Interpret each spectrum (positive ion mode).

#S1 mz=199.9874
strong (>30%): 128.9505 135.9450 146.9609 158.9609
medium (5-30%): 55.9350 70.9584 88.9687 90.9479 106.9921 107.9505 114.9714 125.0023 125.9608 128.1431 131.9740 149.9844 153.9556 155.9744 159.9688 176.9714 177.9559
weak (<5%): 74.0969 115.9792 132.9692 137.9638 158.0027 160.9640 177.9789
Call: Reads as inorganic or metal-containing ion. Elutes at 0.1 min.

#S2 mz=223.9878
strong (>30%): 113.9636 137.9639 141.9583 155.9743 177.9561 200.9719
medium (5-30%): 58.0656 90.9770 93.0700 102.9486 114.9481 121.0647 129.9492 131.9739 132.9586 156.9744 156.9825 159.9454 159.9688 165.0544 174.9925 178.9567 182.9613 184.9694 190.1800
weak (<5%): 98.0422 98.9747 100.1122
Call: Reads as inorganic or metal-containing ion. Elutes at 0.1 min.

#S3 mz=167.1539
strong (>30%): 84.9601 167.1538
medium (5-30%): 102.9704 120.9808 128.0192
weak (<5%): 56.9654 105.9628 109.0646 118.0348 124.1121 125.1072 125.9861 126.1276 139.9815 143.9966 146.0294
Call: Tentative composition C10H19N2+. This spectrum alone may not be enough to confirm it. Some main peaks are unassigned, so the spectrum may be mixed. Elutes at 0.2 min.

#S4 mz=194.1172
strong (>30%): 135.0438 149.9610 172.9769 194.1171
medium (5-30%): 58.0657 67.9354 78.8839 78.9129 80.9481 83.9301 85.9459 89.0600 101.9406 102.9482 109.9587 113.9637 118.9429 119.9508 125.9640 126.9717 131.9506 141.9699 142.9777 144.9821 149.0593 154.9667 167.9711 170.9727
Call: Tentative composition C11H16NO2+. A better scan would help confirm this. Some main peaks are unassigned, so the spectrum may be mixed. Elutes at 0.2 min.

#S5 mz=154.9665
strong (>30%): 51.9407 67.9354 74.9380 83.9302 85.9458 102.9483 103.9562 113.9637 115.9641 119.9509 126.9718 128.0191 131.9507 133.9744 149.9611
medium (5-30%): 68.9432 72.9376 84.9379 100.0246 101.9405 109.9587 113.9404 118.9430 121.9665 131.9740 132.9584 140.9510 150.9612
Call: Reads as inorganic or metal-containing ion. Elutes at 0.2 min.

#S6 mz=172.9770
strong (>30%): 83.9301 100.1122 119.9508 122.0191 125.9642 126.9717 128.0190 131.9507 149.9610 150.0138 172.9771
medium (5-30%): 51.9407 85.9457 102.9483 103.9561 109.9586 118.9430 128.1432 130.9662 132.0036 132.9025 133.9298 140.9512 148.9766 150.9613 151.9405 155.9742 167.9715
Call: Reads as inorganic or metal-containing ion. Elutes at 0.2 min.

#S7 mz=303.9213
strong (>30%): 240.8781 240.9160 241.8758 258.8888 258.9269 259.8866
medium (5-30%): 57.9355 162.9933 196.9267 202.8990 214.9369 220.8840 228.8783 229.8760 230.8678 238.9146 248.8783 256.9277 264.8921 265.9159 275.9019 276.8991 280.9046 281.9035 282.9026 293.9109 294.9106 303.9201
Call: Reads as inorganic or metal-containing ion. Elutes at 0.2 min.

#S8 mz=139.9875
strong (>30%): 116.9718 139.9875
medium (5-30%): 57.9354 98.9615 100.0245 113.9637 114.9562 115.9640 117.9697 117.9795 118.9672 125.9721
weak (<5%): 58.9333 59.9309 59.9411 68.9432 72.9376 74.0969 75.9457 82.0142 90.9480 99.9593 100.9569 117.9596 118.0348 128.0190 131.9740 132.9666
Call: Reads as inorganic or metal-containing ion. Elutes at 0.2 min.

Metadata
Mass spectrometer: Q Exactive
Study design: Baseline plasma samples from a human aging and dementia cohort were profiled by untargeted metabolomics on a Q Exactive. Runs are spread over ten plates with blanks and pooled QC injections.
Run type: pooled QC
Project: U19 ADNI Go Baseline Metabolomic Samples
